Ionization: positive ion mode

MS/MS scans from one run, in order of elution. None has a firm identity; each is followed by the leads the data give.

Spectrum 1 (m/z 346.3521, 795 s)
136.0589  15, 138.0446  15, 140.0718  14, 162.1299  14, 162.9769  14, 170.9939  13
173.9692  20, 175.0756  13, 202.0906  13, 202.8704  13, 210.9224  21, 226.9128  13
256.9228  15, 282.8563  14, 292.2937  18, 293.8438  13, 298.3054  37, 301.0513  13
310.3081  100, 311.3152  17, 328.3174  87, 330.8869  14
Losses from the precursor: H2O + NH3 to 311.3152.

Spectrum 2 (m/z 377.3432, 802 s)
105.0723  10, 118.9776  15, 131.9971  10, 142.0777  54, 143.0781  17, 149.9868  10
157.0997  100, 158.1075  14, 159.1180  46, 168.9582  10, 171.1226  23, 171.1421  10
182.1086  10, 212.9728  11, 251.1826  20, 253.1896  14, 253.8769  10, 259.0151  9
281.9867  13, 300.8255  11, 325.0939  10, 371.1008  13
Formula candidates: C25H45O2+ (score 0.28, explains 36%).

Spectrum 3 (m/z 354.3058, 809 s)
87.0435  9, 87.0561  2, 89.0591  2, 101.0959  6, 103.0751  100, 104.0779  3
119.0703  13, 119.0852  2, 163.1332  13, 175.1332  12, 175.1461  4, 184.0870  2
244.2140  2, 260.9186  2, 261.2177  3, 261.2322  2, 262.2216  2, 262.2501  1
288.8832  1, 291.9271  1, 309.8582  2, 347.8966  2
Fragments with one fitting formula: 87.0435 C4H7O2+. Formula candidates: C21H40NO3+ (score 0.42, explains 71%).

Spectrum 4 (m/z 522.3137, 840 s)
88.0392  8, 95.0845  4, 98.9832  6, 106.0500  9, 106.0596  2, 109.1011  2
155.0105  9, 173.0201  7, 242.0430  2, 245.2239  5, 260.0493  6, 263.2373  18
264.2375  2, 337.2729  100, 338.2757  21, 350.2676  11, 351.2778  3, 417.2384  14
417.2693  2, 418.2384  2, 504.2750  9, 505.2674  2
Fragments with one fitting formula: 88.0392 C3H6NO2+. Formula candidates: C28H45ClN3O4+ (score 0.08, explains 97%).

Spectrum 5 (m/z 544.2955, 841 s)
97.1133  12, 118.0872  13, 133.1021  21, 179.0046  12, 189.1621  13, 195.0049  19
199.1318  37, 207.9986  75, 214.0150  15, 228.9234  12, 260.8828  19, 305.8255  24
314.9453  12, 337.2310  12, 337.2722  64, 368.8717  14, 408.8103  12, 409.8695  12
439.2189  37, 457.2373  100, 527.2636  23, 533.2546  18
Losses from the precursor: NH3 to 527.2636. Fragments with one fitting formula: 118.0872 C5H12NO2+. Formula candidates: C23H47NO11P+ (score 0.09, explains 72%).

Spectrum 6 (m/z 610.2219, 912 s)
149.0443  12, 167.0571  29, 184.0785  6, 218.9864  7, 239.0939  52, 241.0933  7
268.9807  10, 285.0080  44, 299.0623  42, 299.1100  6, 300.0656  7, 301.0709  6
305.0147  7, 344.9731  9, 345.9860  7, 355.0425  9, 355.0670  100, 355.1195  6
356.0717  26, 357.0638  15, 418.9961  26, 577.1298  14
Reads as siloxane background ion.

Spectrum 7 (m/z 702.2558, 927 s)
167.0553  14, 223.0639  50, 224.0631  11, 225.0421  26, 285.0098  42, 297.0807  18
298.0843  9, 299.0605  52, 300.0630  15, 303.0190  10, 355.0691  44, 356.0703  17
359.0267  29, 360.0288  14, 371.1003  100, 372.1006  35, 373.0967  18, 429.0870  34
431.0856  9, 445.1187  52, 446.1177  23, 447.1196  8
Reads as siloxane background ion.

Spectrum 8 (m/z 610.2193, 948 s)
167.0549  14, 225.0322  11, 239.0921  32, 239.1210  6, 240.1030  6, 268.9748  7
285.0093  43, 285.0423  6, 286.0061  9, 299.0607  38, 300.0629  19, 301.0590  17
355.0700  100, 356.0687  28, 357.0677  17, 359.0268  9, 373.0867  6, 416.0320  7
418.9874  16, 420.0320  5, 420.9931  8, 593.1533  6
Ion formula probably C28H36NO14+.
Assigned peaks: 359.0268: C13H11O12+; 357.0677: C11H17O13+; 299.0607: C9H15O11+; 286.0061: C6H8NO12+; 285.0093: C7H9O12+; 268.9748: C6H5O12+; 240.1030: C15H14NO2+; 239.0921: C12H15O5+; 167.0549: C5H11O6+

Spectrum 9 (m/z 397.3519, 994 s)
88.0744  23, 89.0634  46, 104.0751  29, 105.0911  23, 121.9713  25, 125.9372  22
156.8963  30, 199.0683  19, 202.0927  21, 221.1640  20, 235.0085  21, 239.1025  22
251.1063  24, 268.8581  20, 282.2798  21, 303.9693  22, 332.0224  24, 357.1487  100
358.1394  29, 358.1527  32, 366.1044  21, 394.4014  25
Fragments with one fitting formula: 105.0911 C5H13O2+, 88.0744 C4H10NO+.

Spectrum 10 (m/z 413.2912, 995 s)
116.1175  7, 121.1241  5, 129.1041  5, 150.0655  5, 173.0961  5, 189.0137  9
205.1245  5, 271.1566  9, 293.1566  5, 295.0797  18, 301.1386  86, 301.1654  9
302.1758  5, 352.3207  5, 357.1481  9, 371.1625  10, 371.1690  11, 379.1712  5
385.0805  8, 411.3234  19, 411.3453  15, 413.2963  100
Fragments with one fitting formula: 129.1041 C6H13N2O+, 116.1175 C5H14N3+.

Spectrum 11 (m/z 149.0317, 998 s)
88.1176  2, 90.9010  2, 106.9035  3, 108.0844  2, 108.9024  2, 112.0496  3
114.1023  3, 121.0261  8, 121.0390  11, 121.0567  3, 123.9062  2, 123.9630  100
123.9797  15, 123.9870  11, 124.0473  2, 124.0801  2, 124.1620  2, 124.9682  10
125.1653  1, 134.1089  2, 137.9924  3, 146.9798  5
Reads as inorganic or metal-containing ion.

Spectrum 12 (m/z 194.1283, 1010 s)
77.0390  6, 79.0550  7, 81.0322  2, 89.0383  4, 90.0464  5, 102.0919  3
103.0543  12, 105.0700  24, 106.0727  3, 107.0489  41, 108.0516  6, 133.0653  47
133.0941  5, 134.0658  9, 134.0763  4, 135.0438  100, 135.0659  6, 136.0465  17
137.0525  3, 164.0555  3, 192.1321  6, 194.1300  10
Composition C10H16N3O+; not identified further. This scan alone may not settle the call.
Ranked candidates for C10H15N3O [M+H]+: 0.35 Guanoxyfen, N=C(N)NCCCOc1ccccc1; 0.08 N-[2-(1H-imidazol-5-yl)ethyl]-3-methylbut-2-enamide, CC(C)=CC(=O)NCCc1cnc[nH]1; 0.57 something else
Assigned peaks: 194.1300: C10H16N3O+ (precursor); 133.0653: C9H9O+ (CH7N3 lost); 107.0489: C7H7O+ (C3H9N3 lost); 105.0700: C8H9+ (C2H7N3O lost); 103.0543: C8H7+ (C2H9N3O lost); 89.0383: C7H5+ (C3H11N3O lost); 79.0550: C6H7+ (C4H9N3O lost); 77.0390: C6H5+ (C4H11N3O lost)

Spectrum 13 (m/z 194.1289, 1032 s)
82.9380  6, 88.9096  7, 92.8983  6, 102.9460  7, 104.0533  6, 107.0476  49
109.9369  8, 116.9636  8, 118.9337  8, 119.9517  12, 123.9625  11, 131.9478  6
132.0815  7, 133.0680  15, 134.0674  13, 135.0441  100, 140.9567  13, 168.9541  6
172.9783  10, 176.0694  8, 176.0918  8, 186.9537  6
Ion formula probably C10H16N3O+. The call may need more than this one scan.

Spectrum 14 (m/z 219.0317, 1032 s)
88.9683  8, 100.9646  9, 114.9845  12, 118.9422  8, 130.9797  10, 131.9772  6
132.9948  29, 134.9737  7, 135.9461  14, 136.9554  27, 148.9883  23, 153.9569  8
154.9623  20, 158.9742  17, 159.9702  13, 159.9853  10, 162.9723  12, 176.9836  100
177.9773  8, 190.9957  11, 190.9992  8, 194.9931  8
Reads as inorganic or metal-containing ion.

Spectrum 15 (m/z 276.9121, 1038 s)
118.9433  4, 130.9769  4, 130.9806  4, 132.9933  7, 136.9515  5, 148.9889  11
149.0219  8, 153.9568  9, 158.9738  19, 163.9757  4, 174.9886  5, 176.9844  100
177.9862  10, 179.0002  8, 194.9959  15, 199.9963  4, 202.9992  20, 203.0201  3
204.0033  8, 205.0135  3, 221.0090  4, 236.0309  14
Likely iron adduct ion: FeC6H5O7S+.
